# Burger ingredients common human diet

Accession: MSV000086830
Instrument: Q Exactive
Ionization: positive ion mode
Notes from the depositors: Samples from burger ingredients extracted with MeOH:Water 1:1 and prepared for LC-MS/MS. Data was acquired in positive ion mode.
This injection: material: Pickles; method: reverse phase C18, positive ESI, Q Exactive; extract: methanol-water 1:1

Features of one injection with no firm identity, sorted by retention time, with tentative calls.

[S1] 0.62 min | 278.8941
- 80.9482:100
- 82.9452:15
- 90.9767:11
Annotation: Reads as inorganic or metal-containing ion. Estimated probability 0.80.

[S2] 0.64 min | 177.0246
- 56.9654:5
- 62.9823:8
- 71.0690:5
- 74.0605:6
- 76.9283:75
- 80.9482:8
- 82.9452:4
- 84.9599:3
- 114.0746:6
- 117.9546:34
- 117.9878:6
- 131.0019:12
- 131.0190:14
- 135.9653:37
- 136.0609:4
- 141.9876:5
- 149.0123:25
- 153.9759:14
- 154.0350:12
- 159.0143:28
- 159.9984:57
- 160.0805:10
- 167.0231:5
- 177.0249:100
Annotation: Neutral losses: NH3 to 159.9984, H2O to 159.0143, CH2O2 to 131.0190.

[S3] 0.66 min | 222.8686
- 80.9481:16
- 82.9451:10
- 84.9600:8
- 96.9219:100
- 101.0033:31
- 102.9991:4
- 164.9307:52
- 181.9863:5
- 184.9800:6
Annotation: Reads as inorganic or metal-containing ion. Estimated probability 0.80.

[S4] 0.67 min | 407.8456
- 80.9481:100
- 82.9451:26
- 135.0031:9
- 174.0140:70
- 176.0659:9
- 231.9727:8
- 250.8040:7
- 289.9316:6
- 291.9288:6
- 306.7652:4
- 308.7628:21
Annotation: Reads as inorganic or metal-containing ion. Estimated probability 0.80.

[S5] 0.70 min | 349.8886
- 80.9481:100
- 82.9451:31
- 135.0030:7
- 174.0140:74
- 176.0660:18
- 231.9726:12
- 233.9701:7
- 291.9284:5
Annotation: Reads as inorganic or metal-containing ion. Estimated probability 0.80.

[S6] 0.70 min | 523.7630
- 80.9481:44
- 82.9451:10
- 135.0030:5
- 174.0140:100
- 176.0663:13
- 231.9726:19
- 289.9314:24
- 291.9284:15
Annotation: Reads as inorganic or metal-containing ion. Estimated probability 0.80.

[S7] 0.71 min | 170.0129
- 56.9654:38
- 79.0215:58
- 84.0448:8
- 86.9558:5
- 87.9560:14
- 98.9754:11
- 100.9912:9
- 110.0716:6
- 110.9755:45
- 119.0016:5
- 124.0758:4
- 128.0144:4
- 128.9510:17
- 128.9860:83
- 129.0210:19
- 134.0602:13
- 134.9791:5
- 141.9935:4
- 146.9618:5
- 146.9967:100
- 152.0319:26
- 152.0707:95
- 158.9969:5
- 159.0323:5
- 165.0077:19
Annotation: Unknown.

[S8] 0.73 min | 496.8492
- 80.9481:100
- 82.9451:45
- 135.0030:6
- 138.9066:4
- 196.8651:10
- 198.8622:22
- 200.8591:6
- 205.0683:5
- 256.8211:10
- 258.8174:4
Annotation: Reads as inorganic or metal-containing ion. Estimated probability 0.65.

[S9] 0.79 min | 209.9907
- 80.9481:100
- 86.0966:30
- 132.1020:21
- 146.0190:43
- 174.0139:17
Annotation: Neutral losses: HCl to 174.0139, C5H7NO3 to 80.9481.

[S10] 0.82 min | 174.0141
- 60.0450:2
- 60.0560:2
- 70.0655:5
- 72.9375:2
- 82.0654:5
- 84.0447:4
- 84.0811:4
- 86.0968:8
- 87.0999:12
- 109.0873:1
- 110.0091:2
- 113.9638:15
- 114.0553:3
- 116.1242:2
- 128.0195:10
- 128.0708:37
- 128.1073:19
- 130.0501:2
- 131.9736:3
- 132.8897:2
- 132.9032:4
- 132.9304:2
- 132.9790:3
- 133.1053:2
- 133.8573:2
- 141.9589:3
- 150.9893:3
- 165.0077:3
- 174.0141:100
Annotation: Not annotated.

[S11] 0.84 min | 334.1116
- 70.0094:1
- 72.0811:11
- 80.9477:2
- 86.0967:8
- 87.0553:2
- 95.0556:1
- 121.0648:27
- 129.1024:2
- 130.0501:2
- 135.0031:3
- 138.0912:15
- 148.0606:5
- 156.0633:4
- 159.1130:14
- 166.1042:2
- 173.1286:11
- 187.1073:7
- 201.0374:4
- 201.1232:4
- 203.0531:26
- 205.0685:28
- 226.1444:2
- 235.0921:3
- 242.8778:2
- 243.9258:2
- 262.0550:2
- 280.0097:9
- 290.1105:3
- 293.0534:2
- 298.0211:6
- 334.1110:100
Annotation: [M+Na]+ of C11H21NO9; best candidate, uncertain: NC(CCC(=O)OCC(O)C(O)C(O)C(O)CO)C(=O)O. Likely class: Carboxylic acids and derivatives. This ion alone may not settle the call. Estimated probability 0.52.
Assigned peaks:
- 334.1110 C11H21NNaO9+ precursor
- 205.0685 C6H14NaO6+ (C5H7NO3 lost)
- 203.0531 C6H12NaO6+ (C5H9NO3 lost)
- 201.0374 C6H10NaO6+ (C5H11NO3 lost)
- 156.0633 C5H11NNaO3+ (C6H10O6 lost)
- 148.0606 C5H10NO4+ (C6H11NaO5 lost)
- 138.0912 C8H12NO+ (C3H9NaO8 lost)
- 130.0501 C5H8NO3+
- 121.0648 C8H9O+
- 86.0967 C5H12N+
- 72.0811 C4H10N+

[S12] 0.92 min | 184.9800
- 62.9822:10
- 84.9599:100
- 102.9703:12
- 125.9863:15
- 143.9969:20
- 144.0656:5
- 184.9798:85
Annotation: Reads as inorganic or metal-containing ion. Estimated probability 0.80.

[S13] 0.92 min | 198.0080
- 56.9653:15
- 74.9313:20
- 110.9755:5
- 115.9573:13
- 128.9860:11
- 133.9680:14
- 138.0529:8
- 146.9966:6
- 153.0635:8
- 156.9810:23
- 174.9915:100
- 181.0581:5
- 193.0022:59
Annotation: Probably not a sample metabolite as such: calcium adduct ion, CaC6H8NO4+. Estimated probability 0.94.

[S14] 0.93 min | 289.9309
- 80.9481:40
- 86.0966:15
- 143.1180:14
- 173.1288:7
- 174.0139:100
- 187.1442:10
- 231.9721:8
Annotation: Fragments with one fitting formula: 86.0966 C5H12N+.

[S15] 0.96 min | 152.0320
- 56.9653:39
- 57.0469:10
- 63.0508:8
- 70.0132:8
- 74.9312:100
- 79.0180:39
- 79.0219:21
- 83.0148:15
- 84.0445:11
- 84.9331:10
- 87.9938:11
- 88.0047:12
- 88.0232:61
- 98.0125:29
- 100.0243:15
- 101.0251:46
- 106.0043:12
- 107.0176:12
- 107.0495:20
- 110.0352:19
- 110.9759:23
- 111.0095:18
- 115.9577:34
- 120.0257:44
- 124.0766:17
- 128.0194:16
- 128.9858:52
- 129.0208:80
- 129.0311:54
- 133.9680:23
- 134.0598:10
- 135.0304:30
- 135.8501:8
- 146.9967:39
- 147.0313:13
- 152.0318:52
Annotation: Best ion formula, uncertain: C5H7NNaO3+. This ion alone may not settle the call.

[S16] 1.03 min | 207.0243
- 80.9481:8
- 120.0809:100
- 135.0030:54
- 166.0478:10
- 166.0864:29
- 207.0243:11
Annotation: No annotation.
